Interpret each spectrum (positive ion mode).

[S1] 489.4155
489.4108 (6) [precursor] 487.3507 (5) 465.3375 (5) 450.1502 (6) 433.3368 (5)
341.3313 (5) 340.3285 (66) 339.3251 (100) [C22H43O2+] 339.2779 (5) 261.1202 (5)
177.1135 (6) 162.0569 (7) 155.0034 (4) 89.0582 (5)
Annotation: Best ion formula, uncertain: C28H57O6+. This scan alone may not settle the call. Eluted at 8.7 min.

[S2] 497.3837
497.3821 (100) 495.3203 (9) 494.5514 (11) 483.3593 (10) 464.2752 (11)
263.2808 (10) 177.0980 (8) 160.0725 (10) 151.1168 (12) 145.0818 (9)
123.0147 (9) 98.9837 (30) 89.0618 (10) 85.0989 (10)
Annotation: Unassigned. Eluted at 8.7 min.

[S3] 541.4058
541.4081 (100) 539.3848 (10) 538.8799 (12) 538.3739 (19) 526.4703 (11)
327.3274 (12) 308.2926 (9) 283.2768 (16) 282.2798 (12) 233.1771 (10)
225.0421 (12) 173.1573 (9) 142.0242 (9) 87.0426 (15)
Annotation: Best ion formula, uncertain: C29H58NaO7+. This ion alone may not settle the call. Eluted at 8.7 min.

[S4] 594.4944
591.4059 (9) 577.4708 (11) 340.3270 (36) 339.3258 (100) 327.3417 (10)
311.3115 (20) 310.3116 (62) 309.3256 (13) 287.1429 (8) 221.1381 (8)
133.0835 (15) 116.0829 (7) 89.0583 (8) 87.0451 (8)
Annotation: Best ion formula, uncertain: C32H68NO8+. This scan alone may not settle the call. Eluted at 8.7 min.

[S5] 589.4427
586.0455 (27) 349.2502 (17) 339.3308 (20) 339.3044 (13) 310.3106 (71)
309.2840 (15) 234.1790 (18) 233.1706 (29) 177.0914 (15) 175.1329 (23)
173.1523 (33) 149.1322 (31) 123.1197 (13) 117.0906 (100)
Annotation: Best ion formula, uncertain: C36H61O6+. This scan alone may not settle the call. Much of the strong signal is not assigned to this ion. Eluted at 8.7 min.

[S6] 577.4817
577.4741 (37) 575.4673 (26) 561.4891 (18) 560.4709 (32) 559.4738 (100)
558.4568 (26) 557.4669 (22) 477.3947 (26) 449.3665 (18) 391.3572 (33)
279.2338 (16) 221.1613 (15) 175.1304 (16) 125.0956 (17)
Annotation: Best ion formula, uncertain: C36H65O5+. Eluted at 8.6 min.

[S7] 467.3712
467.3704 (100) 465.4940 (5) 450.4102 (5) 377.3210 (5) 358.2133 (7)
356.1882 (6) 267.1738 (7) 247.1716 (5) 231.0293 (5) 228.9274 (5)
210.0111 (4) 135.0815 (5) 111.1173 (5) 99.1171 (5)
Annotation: Best ion formula, uncertain: C26H52NaO5+. This ion alone may not settle the call. Eluted at 8.7 min.

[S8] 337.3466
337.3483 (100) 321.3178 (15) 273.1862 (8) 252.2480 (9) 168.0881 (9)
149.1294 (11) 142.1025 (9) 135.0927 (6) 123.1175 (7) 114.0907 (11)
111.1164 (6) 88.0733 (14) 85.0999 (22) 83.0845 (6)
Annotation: By mass alone: 111.1164 C8H15+, 85.0999 C6H13+, 83.0845 C6H11+. Eluted at 8.7 min.

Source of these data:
Organism or sample type: Homo sapiens
Instrument: maXis impact HD
Study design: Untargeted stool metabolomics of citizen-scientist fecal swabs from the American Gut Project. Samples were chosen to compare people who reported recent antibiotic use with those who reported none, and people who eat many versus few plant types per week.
Material: stool (fecal swab)
Extract: 90% ethanol-water
Method: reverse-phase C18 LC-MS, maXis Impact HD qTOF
Dataset: American Gut Phase 1 - Metabolomics
MassIVE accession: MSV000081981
